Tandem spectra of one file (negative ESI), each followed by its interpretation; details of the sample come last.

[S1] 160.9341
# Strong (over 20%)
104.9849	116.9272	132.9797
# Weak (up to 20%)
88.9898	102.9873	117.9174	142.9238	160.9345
Reads as inorganic or metal-containing ion. Estimated probability 0.80. The spectrum may be mixed. RT = 0.6 min CE 40.

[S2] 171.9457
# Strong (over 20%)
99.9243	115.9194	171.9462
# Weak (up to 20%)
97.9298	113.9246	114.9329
Reads as inorganic or metal-containing ion. Estimated probability 0.80. RT = 0.7 min CE 40.

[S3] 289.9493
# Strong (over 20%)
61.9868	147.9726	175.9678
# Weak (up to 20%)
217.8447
Reads as inorganic or metal-containing ion. Estimated probability 0.80. RT = 0.7 min CE 40.

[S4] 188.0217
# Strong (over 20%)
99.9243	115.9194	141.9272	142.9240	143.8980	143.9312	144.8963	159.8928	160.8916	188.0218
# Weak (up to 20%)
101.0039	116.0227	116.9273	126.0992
Reads as inorganic or metal-containing ion. Estimated probability 0.80. RT = 0.6 min CE 40.

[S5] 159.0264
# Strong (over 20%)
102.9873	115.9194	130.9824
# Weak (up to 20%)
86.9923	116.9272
Reads as inorganic or metal-containing ion. Estimated probability 0.80. The spectrum may be mixed. RT = 0.6 min CE 40.

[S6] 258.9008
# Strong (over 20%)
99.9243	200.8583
Reads as inorganic or metal-containing ion. Estimated probability 0.80. RT = 0.6 min CE 40.

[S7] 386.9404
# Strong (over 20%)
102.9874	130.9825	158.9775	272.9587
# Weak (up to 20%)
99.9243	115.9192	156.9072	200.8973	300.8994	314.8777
Reads as inorganic or metal-containing ion. Estimated probability 0.80. RT = 0.7 min CE 40.

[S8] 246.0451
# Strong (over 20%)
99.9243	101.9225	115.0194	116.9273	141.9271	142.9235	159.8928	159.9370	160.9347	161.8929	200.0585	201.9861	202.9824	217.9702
Reads as inorganic or metal-containing ion. Estimated probability 0.65. The spectrum may be mixed. RT = 0.6 min CE 40.

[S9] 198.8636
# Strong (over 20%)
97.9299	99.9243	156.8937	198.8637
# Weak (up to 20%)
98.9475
Reads as inorganic or metal-containing ion. Estimated probability 0.80. RT = 0.7 min CE 40.

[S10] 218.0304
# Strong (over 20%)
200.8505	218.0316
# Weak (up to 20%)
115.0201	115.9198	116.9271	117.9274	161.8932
Reads as inorganic or metal-containing ion. Estimated probability 0.80. RT = 0.6 min CE 40.

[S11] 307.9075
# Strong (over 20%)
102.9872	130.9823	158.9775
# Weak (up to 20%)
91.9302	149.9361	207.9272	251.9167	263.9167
Reads as inorganic or metal-containing ion. Estimated probability 0.80. RT = 0.7 min CE 40.

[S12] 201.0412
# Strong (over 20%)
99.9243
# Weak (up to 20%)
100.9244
Reads as inorganic or metal-containing ion. Estimated probability 0.80. The spectrum may be mixed. RT = 0.6 min CE 40.

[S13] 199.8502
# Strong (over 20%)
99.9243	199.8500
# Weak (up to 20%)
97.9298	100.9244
Reads as inorganic or metal-containing ion. Estimated probability 0.80. RT = 0.7 min CE 40.

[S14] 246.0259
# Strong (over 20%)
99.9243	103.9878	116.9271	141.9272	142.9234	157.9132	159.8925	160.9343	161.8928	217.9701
Reads as inorganic or metal-containing ion. Estimated probability 0.80. RT = 0.7 min CE 40.

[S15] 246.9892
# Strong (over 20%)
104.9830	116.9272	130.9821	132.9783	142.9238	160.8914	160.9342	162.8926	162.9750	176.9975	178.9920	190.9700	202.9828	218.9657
Reads as inorganic or metal-containing ion. Estimated probability 0.80. The spectrum may be mixed. RT = 0.7 min CE 40.

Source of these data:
Organism: Mus musculus
Acquired on: Thermo Q Exactive Plus Orbitrap
Sample: time: 3 days post-surgery; method: negative ion mode, reversed phase C18; treatment: sham surgery (control); genotype: Fgf21 floxed control (wild type); material: heart; timepoint: 3 Days
Study: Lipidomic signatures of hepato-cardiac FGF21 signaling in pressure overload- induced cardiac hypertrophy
